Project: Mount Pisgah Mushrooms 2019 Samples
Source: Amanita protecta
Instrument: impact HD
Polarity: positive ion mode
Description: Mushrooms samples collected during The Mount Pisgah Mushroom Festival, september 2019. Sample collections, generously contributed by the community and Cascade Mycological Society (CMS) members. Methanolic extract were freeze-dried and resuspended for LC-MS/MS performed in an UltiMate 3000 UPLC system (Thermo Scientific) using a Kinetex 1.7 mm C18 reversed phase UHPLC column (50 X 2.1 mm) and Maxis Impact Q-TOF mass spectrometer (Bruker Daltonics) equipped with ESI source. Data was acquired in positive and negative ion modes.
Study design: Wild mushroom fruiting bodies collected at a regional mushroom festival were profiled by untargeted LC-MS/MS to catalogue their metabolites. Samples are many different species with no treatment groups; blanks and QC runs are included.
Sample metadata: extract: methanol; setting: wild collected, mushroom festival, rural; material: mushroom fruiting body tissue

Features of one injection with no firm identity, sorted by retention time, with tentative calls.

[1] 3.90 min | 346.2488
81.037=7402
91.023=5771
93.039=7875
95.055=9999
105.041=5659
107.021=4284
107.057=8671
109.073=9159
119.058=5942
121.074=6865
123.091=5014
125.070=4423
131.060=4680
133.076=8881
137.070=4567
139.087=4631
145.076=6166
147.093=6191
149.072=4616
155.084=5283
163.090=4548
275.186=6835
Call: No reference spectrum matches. No confident formula. Small ions: 145.076 C9H9N2+, 139.087 C7H11N2O+, 133.076 C8H9N2+, 131.060 C8H7N2+.

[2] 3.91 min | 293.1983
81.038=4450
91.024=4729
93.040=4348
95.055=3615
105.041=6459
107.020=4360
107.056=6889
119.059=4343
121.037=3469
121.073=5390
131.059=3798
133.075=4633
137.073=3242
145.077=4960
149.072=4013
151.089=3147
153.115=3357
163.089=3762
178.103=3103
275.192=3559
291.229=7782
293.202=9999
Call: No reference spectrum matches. No confident formula.

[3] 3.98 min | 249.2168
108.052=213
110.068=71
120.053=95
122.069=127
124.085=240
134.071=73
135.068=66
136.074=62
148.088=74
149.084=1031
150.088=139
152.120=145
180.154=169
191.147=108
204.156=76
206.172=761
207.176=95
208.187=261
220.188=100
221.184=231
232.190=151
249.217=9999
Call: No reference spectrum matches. No confident formula. Precursor loses NH3 to 232.190, C2H4 to 221.184.

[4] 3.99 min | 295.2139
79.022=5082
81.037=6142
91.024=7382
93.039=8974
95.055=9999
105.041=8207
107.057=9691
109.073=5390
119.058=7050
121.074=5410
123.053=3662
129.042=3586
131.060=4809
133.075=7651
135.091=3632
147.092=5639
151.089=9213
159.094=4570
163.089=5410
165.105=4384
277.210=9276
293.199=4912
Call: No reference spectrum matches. No confident formula. Small ions: 147.092 C9H11N2+, 131.060 C8H7N2+.

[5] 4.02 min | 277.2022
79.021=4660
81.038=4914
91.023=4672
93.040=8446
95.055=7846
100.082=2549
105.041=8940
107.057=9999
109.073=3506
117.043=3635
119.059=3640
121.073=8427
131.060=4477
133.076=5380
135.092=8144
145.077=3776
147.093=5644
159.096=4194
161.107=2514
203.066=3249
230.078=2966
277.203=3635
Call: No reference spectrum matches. No confident formula. Small ions: 161.107 C10H13N2+, 135.092 C8H11N2+, 133.076 C8H9N2+, 131.060 C8H7N2+.

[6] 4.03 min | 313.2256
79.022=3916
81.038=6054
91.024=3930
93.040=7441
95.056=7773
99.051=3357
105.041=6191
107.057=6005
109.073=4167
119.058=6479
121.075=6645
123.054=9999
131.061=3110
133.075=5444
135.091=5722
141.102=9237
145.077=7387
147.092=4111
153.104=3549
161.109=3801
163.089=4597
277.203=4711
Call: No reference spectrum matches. No confident formula. Small ions: 135.091 C8H11N2+, 131.061 C8H7N2+.

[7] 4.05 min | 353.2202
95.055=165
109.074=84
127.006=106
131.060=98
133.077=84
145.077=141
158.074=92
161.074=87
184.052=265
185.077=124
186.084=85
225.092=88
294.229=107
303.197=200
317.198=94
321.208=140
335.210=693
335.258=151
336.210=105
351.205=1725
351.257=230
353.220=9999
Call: Ion formula probably C20H30N2NaO2+. A better scan would help confirm this.

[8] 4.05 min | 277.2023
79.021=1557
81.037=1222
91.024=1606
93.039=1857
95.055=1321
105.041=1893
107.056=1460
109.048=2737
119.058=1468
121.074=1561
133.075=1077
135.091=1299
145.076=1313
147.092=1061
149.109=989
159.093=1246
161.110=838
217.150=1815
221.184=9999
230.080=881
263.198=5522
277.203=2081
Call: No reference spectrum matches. No confident formula. Small ions: 147.092 C9H11N2+, 145.076 C9H9N2+, 133.075 C8H9N2+.

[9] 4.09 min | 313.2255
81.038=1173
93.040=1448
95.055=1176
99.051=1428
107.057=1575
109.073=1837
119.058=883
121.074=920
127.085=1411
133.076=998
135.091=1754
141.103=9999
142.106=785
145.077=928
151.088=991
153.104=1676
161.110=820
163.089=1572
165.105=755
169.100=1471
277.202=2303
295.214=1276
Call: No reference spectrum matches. No confident formula. Precursor loses H2O to 295.214. Small ions: 141.103 C7H13N2O+, 135.091 C8H11N2+, 133.076 C8H9N2+.

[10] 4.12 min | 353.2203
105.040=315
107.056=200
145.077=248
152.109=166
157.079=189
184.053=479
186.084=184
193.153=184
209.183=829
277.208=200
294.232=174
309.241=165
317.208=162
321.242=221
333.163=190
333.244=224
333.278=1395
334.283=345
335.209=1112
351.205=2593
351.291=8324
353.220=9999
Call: Ion formula probably C20H30N2NaO2+. A better scan would help confirm this.

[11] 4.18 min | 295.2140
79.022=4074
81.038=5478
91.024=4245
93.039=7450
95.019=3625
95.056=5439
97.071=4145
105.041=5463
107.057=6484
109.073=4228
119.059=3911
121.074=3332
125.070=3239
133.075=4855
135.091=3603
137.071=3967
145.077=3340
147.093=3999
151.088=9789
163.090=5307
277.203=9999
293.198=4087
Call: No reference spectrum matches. No confident formula. Precursor loses H2O to 277.203. Small ions: 137.071 C7H9N2O+, 135.091 C8H11N2+, 133.075 C8H9N2+.

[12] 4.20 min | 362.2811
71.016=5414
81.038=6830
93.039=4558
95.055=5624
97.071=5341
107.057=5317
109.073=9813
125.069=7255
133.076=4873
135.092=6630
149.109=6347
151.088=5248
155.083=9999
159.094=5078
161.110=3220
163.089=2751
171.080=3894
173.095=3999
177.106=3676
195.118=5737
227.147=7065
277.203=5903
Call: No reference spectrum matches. No confident formula. Small ions: 135.092 C8H11N2+, 133.076 C8H9N2+.

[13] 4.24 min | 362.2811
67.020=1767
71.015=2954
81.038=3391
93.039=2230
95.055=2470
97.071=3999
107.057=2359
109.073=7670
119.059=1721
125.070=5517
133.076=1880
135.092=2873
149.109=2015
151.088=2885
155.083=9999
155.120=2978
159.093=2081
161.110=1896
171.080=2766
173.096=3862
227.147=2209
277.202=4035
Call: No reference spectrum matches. No confident formula. Small ions: 135.092 C8H11N2+, 133.076 C8H9N2+.

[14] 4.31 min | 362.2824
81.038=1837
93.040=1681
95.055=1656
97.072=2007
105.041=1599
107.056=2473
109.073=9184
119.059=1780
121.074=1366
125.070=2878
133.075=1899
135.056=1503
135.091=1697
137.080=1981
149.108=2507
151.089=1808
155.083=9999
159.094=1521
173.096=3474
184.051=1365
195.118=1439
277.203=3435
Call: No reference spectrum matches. No confident formula. Small ions: 135.091 C8H11N2+, 133.075 C8H9N2+.

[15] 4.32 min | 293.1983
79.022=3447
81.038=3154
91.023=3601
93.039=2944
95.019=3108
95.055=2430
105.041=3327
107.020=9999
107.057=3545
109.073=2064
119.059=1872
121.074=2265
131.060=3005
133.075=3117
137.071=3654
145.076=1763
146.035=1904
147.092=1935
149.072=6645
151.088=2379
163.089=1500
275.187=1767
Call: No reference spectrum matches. No confident formula. Precursor loses H2O to 275.187. Small ions: 145.076 C9H9N2+, 133.075 C8H9N2+, 131.060 C8H7N2+.

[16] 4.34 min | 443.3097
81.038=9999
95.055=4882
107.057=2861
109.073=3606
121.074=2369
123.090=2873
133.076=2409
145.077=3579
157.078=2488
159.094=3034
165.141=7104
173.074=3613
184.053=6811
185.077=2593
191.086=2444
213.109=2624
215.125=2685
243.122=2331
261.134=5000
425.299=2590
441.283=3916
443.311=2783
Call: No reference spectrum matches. No confident formula. Precursor loses H2O to 425.299. Small ions: 133.076 C8H9N2+.

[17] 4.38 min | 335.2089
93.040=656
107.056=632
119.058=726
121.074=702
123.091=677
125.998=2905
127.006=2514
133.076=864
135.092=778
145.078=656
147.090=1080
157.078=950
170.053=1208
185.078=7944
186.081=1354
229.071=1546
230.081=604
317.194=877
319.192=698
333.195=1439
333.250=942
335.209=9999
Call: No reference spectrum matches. No confident formula. Small ions: 135.092 C8H11N2+, 133.076 C8H9N2+, 123.091 C7H11N2+.

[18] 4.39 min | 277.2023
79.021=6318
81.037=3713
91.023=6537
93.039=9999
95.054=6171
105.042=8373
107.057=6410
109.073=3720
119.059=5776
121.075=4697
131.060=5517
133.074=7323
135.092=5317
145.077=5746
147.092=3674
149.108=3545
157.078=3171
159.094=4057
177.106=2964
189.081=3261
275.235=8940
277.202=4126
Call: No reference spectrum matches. No confident formula. Small ions: 147.092 C9H11N2+, 135.092 C8H11N2+, 131.060 C8H7N2+, 121.075 C7H9N2+.

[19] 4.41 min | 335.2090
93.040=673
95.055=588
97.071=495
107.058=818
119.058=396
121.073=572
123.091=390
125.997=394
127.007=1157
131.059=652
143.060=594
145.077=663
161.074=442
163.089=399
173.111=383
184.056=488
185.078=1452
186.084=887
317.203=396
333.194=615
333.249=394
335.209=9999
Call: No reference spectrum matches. No confident formula. Small ions: 143.060 C9H7N2+, 123.091 C7H11N2+.

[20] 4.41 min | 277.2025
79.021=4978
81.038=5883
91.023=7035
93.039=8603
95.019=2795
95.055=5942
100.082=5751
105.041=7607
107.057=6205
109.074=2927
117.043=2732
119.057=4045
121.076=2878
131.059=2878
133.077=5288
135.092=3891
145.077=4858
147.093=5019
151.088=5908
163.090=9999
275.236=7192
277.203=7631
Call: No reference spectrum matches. No confident formula. Small ions: 121.076 C7H9N2+.

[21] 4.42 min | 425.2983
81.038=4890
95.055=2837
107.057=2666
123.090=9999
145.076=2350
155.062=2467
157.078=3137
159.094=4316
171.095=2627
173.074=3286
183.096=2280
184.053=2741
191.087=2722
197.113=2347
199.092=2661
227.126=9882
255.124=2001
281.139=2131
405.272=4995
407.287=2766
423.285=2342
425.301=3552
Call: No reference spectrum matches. No confident formula. Precursor loses H2O to 407.287. Small ions: 145.076 C9H9N2+.

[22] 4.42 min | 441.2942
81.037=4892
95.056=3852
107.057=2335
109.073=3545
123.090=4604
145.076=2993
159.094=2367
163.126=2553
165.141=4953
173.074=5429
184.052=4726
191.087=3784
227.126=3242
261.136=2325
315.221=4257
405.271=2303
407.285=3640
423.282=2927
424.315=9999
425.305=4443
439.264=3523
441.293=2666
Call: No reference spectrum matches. No confident formula. Precursor loses H2O to 423.282, 2 H2O to 405.271. Small ions: 145.076 C9H9N2+.
